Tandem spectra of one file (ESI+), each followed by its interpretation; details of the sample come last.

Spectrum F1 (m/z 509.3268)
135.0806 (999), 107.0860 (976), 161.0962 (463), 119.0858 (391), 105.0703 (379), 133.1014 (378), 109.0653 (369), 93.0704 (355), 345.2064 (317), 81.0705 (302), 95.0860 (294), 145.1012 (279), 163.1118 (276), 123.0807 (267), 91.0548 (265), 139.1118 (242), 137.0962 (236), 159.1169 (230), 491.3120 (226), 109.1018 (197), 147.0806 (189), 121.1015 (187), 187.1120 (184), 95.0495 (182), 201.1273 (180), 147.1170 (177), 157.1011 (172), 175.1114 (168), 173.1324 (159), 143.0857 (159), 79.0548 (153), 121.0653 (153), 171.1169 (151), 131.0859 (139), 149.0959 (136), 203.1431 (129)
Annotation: Ion formula probably C32H45O5+. Estimated probability 0.79. RT = 10.8 min.
Annotated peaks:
  79.0548 = C6H7+
  81.0705 = C6H9+
  91.0548 = C7H7+
  93.0704 = C7H9+
  95.0495 = C6H7O+
  95.0860 = C7H11+
  105.0703 = C8H9+
  107.0860 = C8H11+
  109.0653 = C7H9O+
  109.1018 = C8H13+
  119.0858 = C9H11+
  121.0653 = C8H9O+
  121.1015 = C9H13+
  123.0807 = C8H11O+
  131.0859 = C10H11+
  133.1014 = C10H13+
  135.0806 = C9H11O+
  137.0962 = C9H13O+
  139.1118 = C9H15O+
  143.0857 = C11H11+
  145.1012 = C11H13+
  147.0806 = C10H11O+
  147.1170 = C11H15+
  149.0959 = C10H13O+
  157.1011 = C12H13+
  159.1169 = C12H15+
  161.0962 = C11H13O+
  163.1118 = C11H15O+
  171.1169 = C13H15+
  173.1324 = C13H17+
  175.1114 = C12H15O+
  187.1120 = C13H15O+
  201.1273 = C14H17O+
  203.1431 = C14H19O+
  345.2064 = C21H29O4+ (C11H16O lost)

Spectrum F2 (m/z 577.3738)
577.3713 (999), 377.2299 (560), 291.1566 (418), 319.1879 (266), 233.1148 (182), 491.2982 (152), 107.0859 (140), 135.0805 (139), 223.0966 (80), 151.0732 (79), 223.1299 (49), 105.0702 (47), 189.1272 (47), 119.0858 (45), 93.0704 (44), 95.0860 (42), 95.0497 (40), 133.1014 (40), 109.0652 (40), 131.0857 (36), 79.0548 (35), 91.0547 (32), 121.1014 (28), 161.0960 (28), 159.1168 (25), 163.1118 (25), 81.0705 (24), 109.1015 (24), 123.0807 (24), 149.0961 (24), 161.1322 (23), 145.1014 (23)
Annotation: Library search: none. No confident formula. Low-mass fragments fit 135.0805 C9H11O+, 133.1014 C10H13+, 131.0857 C10H11+, 121.1014 C9H13+, 119.0858 C9H11+, 109.0652 C7H9O+, 107.0859 C8H11+, 105.0702 C8H9+, 95.0860 C7H11+, 95.0497 C6H7O+, 93.0704 C7H9+, 91.0547 C7H7+, 79.0548 C6H7+. RT = 10.8 min

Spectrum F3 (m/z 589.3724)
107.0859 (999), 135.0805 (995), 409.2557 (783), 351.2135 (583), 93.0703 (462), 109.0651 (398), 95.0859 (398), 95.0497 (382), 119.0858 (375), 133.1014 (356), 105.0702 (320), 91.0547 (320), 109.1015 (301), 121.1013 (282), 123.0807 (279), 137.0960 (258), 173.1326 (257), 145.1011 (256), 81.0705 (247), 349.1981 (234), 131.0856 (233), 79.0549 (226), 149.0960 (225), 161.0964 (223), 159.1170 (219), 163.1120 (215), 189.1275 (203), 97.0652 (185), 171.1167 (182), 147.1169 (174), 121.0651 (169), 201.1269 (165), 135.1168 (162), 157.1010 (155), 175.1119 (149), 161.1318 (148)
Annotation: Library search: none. No confident formula. Low-mass fragments fit 173.1326 C13H17+, 171.1167 C13H15+, 163.1120 C11H15O+, 159.1170 C12H15+, 157.1010 C12H13+, 149.0960 C10H13O+, 147.1169 C11H15+, 145.1011 C11H13+, 137.0960 C9H13O+, 135.1168 C10H15+, 135.0805 C9H11O+, 133.1014 C10H13+, 131.0856 C10H11+, 123.0807 C8H11O+, 121.1013 C9H13+, 121.0651 C8H9O+, 119.0858 C9H11+, 109.1015 C8H13+, 109.0651 C7H9O+, 107.0859 C8H11+, 105.0702 C8H9+, 97.0652 C6H9O+, 95.0859 C7H11+, 95.0497 C6H7O+, 93.0703 C7H9+, 91.0547 C7H7+, 81.0705 C6H9+. Possible markers: 91.0547 (benzyl or tropylium). RT = 10.9 min

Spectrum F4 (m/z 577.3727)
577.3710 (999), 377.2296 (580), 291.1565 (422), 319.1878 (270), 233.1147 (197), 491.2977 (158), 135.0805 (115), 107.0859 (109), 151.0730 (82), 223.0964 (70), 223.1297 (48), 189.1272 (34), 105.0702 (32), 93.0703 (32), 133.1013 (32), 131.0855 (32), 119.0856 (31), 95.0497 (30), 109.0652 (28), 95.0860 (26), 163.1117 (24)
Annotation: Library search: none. No confident formula. Low-mass fragments fit 135.0805 C9H11O+, 133.1013 C10H13+, 131.0855 C10H11+, 119.0856 C9H11+, 107.0859 C8H11+, 105.0702 C8H9+, 95.0497 C6H7O+, 93.0703 C7H9+. RT = 10.9 min

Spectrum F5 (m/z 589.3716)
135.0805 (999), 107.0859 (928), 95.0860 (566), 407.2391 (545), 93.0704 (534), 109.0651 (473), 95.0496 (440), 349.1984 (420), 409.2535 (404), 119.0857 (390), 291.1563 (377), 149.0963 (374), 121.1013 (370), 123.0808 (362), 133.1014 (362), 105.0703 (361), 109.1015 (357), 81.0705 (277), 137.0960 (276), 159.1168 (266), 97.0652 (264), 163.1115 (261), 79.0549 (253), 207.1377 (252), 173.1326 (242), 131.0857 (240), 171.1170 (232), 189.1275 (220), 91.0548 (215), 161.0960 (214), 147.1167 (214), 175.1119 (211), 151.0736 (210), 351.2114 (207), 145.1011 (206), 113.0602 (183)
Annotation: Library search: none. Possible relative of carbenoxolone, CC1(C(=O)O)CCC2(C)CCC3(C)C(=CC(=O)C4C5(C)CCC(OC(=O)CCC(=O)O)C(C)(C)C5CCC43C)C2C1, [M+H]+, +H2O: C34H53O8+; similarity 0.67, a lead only. No confident formula. Low-mass fragments fit 173.1326 C13H17+, 171.1170 C13H15+, 161.0960 C11H13O+, 159.1168 C12H15+, 149.0963 C10H13O+, 147.1167 C11H15+, 145.1011 C11H13+, 137.0960 C9H13O+, 135.0805 C9H11O+, 133.1014 C10H13+, 131.0857 C10H11+, 123.0808 C8H11O+, 121.1013 C9H13+, 119.0857 C9H11+, 113.0602 C6H9O2+, 109.1015 C8H13+, 109.0651 C7H9O+, 107.0859 C8H11+, 105.0703 C8H9+, 97.0652 C6H9O+, 95.0860 C7H11+, 95.0496 C6H7O+, 93.0704 C7H9+, 91.0548 C7H7+. Possible markers: 91.0548 (benzyl or tropylium). RT = 11.0 min

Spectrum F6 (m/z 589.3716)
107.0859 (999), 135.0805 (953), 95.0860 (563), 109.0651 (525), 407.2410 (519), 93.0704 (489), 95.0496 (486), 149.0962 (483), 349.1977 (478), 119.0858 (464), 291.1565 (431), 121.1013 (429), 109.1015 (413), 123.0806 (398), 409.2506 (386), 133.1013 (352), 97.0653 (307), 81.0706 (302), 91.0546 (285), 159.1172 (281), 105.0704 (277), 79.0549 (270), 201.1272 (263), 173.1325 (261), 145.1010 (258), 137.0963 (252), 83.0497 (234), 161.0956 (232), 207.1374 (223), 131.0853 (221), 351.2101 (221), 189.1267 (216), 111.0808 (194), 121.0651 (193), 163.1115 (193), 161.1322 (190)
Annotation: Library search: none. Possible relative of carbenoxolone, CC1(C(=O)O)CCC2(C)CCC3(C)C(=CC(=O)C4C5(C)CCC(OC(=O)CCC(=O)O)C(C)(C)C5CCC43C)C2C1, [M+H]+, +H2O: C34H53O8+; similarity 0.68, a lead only. Formula candidates: C32H54NaO8+ 0.14. Low-mass fragments fit 173.1325 C13H17+, 159.1172 C12H15+, 149.0962 C10H13O+, 145.1010 C11H13+, 137.0963 C9H13O+, 135.0805 C9H11O+, 133.1013 C10H13+, 131.0853 C10H11+, 123.0806 C8H11O+, 121.1013 C9H13+, 121.0651 C8H9O+, 119.0858 C9H11+, 111.0808 C7H11O+, 109.1015 C8H13+, 109.0651 C7H9O+, 107.0859 C8H11+, 105.0704 C8H9+, 97.0653 C6H9O+, 95.0860 C7H11+, 95.0496 C6H7O+, 93.0704 C7H9+, 91.0546 C7H7+, 83.0497 C5H7O+. Possible markers: 91.0546 (benzyl or tropylium). RT = 11.0 min

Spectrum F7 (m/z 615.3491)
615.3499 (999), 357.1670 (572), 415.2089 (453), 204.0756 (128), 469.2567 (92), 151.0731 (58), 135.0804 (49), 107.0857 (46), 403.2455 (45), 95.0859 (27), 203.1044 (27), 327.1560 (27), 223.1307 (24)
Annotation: Ion C33H52NaO9+, likely [M+Na]+ of C33H52O9; structure open. Estimated probability 0.79. RT = 11.0 min.
Annotated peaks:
  95.0859 = C7H11+
  107.0857 = C8H11+
  135.0804 = C9H11O+
  151.0731 = C7H12NaO2+
  203.1044 = C11H16NaO2+
  204.0756 = C10H13NaO3+•
  223.1307 = C11H20NaO3+
  357.1670 = C19H26NaO5+
  403.2455 = C22H36NaO5+
  415.2089 = C22H32NaO6+
  469.2567 = C26H38NaO6+ (C7H14O3 lost)
  615.3499 = precursor

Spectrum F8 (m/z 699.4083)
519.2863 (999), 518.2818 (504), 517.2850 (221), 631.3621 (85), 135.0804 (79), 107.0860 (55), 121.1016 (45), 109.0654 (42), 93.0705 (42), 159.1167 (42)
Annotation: Ion C38H60NaO10+, likely [M+Na]+ of C38H60O10; structure open. Much of the strong signal is not assigned to this ion. RT = 11.0 min

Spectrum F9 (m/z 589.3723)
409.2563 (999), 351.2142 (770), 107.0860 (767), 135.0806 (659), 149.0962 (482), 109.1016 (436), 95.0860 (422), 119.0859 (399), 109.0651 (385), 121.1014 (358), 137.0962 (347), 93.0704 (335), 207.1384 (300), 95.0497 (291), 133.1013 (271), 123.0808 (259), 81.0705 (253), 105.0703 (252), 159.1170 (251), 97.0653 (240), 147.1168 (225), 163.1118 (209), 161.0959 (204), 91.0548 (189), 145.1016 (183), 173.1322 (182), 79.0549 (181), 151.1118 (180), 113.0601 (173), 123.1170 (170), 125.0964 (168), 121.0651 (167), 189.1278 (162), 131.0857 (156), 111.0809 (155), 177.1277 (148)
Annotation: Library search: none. No confident formula. Low-mass fragments fit 163.1118 C11H15O+, 161.0959 C11H13O+, 159.1170 C12H15+, 151.1118 C10H15O+, 149.0962 C10H13O+, 147.1168 C11H15+, 145.1016 C11H13+, 137.0962 C9H13O+, 135.0806 C9H11O+, 133.1013 C10H13+, 131.0857 C10H11+, 125.0964 C8H13O+, 123.1170 C9H15+, 123.0808 C8H11O+, 121.1014 C9H13+, 121.0651 C8H9O+, 119.0859 C9H11+, 113.0601 C6H9O2+, 111.0809 C7H11O+, 109.1016 C8H13+, 109.0651 C7H9O+, 107.0860 C8H11+, 105.0703 C8H9+, 97.0653 C6H9O+, 95.0860 C7H11+, 95.0497 C6H7O+, 93.0704 C7H9+, 91.0548 C7H7+. Possible markers: 91.0548 (benzyl or tropylium). RT = 10.8 min

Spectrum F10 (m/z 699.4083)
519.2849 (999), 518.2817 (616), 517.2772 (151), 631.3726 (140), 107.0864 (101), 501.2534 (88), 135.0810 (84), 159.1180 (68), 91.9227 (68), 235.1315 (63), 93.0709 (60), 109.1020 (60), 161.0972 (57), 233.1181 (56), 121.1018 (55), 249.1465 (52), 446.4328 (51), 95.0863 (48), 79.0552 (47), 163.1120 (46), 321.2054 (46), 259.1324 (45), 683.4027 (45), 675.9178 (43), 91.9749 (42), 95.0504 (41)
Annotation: Ion formula C38H60NaO10+; adduct and structure open. This scan alone may not settle the call. Much of the strong signal is not assigned to this ion. RT = 11.0 min

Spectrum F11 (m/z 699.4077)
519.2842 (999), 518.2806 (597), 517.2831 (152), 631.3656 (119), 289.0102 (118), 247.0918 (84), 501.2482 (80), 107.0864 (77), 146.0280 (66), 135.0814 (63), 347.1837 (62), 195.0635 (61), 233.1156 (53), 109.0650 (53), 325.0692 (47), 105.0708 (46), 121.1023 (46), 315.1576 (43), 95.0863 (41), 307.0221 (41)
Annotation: Ion formula C38H60NaO10+; adduct and structure open. This scan alone may not settle the call. Much of the strong signal is not assigned to this ion. RT = 11.1 min

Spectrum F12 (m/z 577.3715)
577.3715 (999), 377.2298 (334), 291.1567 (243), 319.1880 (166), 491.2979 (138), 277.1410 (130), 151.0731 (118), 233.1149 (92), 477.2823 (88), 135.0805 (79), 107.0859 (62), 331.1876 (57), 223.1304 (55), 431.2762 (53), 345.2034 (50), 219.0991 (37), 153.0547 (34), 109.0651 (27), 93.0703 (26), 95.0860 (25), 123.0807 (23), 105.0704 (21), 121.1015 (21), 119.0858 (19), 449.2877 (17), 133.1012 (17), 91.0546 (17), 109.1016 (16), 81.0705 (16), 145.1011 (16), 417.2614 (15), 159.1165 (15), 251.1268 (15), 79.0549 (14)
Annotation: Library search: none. No confident formula. Low-mass fragments fit 153.0547 C8H9O3+, 135.0805 C9H11O+, 133.1012 C10H13+, 123.0807 C8H11O+, 121.1015 C9H13+, 119.0858 C9H11+, 109.0651 C7H9O+, 107.0859 C8H11+, 105.0704 C8H9+, 95.0860 C7H11+, 93.0703 C7H9+. RT = 11.1 min

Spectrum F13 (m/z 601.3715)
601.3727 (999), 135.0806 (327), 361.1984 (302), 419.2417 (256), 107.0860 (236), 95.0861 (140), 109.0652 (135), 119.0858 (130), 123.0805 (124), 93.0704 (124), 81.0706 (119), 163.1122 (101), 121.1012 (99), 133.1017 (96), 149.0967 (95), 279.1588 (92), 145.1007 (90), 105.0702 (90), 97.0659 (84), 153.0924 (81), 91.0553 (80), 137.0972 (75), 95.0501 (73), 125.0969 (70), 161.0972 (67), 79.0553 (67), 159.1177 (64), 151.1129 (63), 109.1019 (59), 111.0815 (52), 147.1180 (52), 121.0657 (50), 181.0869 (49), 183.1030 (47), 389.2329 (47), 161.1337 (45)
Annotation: Ion C33H54NaO8+, likely [M+Na]+ of C33H54O8; structure open. This scan alone may not settle the call. Estimated probability 0.73. RT = 11.2 min.
Annotated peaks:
  79.0553 = C6H7+
  81.0706 = C6H9+
  91.0553 = C7H7+
  93.0704 = C7H9+
  95.0501 = C6H7O+
  95.0861 = C7H11+
  97.0659 = C6H9O+
  105.0702 = C8H9+
  107.0860 = C8H11+
  109.0652 = C7H9O+
  109.1019 = C8H13+
  111.0815 = C7H11O+
  119.0858 = C9H11+
  121.0657 = C8H9O+
  121.1012 = C9H13+
  123.0805 = C8H11O+
  125.0969 = C8H13O+
  133.1017 = C10H13+
  135.0806 = C9H11O+
  137.0972 = C9H13O+
  145.1007 = C11H13+
  147.1180 = C11H15+
  149.0967 = C10H13O+
  151.1129 = C10H15O+
  159.1177 = C12H15+
  161.0972 = C11H13O+
  161.1337 = C12H17+
  163.1122 = C11H15O+
  181.0869 = C10H13O3+
  279.1588 = C16H23O4+
  361.1984 = C19H30NaO5+
  389.2329 = C23H33O5+
  419.2417 = C22H36NaO6+ (C11H18O2 lost)
  601.3727 = precursor

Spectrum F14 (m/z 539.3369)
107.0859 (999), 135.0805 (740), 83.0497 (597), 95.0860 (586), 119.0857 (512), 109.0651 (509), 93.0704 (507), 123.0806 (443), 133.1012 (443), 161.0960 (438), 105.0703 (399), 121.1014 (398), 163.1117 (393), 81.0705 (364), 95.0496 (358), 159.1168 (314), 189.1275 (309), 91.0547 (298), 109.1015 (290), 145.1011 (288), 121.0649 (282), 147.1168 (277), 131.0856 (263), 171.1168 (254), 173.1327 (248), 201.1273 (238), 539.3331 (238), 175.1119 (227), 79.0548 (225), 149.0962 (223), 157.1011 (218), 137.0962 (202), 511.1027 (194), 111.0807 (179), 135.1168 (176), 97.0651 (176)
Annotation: Ion formula probably C33H47O6+. Estimated probability 0.79. RT = 11.0 min.
Annotated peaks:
  79.0548 = C6H7+
  81.0705 = C6H9+
  83.0497 = C5H7O+
  91.0547 = C7H7+
  93.0704 = C7H9+
  95.0496 = C6H7O+
  95.0860 = C7H11+
  97.0651 = C6H9O+
  105.0703 = C8H9+
  107.0859 = C8H11+
  109.0651 = C7H9O+
  109.1015 = C8H13+
  111.0807 = C7H11O+
  119.0857 = C9H11+
  121.0649 = C8H9O+
  121.1014 = C9H13+
  123.0806 = C8H11O+
  131.0856 = C10H11+
  133.1012 = C10H13+
  135.0805 = C9H11O+
  135.1168 = C10H15+
  137.0962 = C9H13O+
  145.1011 = C11H13+
  147.1168 = C11H15+
  149.0962 = C10H13O+
  157.1011 = C12H13+
  159.1168 = C12H15+
  161.0960 = C11H13O+
  163.1117 = C11H15O+
  171.1168 = C13H15+
  173.1327 = C13H17+
  175.1119 = C12H15O+
  189.1275 = C13H17O+
  201.1273 = C14H17O+
  539.3331 = precursor

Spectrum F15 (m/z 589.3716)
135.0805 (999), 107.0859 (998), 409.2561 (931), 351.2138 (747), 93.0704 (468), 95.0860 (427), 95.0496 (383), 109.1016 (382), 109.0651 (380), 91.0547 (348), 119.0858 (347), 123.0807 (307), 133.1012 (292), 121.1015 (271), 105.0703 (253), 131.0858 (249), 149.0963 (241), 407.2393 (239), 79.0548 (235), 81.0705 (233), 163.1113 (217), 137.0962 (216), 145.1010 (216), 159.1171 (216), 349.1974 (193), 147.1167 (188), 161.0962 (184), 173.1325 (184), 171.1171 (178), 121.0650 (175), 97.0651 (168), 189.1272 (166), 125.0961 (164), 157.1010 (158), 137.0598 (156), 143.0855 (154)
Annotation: Ion formula probably C34H53O8+. This ion alone may not settle the call. Estimated probability 0.51. RT = 10.9 min.
Annotated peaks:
  79.0548 = C6H7+
  81.0705 = C6H9+
  91.0547 = C7H7+
  93.0704 = C7H9+
  95.0496 = C6H7O+
  95.0860 = C7H11+
  97.0651 = C6H9O+
  105.0703 = C8H9+
  107.0859 = C8H11+
  109.0651 = C7H9O+
  109.1016 = C8H13+
  119.0858 = C9H11+
  121.0650 = C8H9O+
  121.1015 = C9H13+
  123.0807 = C8H11O+
  125.0961 = C8H13O+
  131.0858 = C10H11+
  133.1012 = C10H13+
  135.0805 = C9H11O+
  137.0598 = C8H9O2+
  137.0962 = C9H13O+
  143.0855 = C11H11+
  145.1010 = C11H13+
  147.1167 = C11H15+
  149.0963 = C10H13O+
  157.1010 = C12H13+
  159.1171 = C12H15+
  161.0962 = C11H13O+
  163.1113 = C11H15O+
  171.1171 = C13H15+
  173.1325 = C13H17+
  189.1272 = C13H17O+

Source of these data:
Source: Streptomyces scabies
Acquired on: Q Exactive
Extract: methanol
Genotype: wild type
Medium: YMS
Project: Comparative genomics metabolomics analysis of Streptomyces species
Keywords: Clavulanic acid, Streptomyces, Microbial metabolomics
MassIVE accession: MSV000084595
